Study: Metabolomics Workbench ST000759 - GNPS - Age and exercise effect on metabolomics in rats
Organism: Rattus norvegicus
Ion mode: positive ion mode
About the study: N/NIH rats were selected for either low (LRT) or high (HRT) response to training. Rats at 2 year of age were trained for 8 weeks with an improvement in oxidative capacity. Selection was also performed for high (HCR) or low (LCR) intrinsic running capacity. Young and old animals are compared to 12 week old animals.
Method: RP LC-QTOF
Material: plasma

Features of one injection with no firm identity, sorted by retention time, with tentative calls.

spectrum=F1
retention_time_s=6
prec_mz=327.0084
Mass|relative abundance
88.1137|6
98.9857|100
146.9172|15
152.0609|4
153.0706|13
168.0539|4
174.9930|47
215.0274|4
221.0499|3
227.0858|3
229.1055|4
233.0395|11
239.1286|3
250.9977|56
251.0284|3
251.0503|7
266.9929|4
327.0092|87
Ion C9H19Cl3O4P+, likely [M+H]+ of C9H18Cl3O4P; structure open.

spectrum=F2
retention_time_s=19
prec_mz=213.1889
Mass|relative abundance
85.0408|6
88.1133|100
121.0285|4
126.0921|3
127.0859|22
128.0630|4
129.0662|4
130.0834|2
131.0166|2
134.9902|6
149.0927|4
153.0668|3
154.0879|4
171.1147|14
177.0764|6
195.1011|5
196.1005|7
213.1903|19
No confident formula. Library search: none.

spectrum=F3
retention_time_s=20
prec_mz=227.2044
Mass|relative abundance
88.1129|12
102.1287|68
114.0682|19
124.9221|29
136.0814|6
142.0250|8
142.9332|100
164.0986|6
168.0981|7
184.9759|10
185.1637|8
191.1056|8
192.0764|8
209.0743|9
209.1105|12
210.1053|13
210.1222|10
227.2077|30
No confident formula. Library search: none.

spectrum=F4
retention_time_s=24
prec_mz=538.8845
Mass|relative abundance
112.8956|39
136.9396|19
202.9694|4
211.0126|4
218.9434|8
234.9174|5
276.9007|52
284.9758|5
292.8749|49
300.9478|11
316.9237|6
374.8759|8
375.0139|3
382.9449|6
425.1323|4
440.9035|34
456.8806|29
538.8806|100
Likely inorganic or metal-containing ion. (p = 0.80)

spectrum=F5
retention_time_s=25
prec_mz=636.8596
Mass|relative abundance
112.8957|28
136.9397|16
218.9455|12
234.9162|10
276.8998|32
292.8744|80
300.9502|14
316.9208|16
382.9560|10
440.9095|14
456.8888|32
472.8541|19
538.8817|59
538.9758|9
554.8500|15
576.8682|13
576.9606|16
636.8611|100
Likely inorganic or metal-containing ion. (p = 0.80)

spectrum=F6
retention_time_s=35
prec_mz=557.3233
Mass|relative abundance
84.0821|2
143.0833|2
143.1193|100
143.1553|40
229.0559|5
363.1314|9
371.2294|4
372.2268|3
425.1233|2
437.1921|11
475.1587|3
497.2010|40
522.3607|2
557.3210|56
By mass alone: 143.1553 C8H19N2+, 143.1193 C7H15N2O+. No confident formula. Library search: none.

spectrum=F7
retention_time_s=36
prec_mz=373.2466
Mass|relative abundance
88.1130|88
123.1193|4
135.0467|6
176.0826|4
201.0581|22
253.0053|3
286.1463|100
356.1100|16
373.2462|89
By mass alone: 88.1130 C5H14N+. Candidate ion formulas, none certain: C22H33N2O3+, score 0.19. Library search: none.

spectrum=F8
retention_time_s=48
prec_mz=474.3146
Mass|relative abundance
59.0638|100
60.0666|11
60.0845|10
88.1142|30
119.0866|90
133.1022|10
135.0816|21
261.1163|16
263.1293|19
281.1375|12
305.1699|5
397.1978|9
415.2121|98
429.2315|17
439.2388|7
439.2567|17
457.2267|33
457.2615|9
By mass alone: 135.0816 C9H11O+, 133.1022 C10H13+, 119.0866 C9H11+. No confident formula. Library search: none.
